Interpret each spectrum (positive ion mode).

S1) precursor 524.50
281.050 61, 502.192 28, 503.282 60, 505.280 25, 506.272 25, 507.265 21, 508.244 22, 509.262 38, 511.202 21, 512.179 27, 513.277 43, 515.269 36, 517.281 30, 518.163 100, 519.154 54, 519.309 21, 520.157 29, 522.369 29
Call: Reads as siloxane background ion. A better scan would help confirm this. Confidence 0.93. RT = 15.3 min

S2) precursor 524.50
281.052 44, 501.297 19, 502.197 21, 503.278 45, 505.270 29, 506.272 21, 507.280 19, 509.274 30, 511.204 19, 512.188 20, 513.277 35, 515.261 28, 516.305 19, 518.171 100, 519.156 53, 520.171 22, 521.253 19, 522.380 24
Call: Reads as siloxane background ion. A better scan would help confirm this. Confidence 0.93. RT = 15.3 min

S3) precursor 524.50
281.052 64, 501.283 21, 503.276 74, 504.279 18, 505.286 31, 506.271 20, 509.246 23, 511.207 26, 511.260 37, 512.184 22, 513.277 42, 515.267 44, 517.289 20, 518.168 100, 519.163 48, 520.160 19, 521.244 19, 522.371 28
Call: Reads as siloxane background ion. A better scan would help confirm this. Confidence 0.93. RT = 15.3 min

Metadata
Organism: Homo sapiens
Acquired on: TripleTOF 5600+
Sample: clinical group: NASH with hepatocellular carcinoma; method: SWATH positive mode; material: serum
Project: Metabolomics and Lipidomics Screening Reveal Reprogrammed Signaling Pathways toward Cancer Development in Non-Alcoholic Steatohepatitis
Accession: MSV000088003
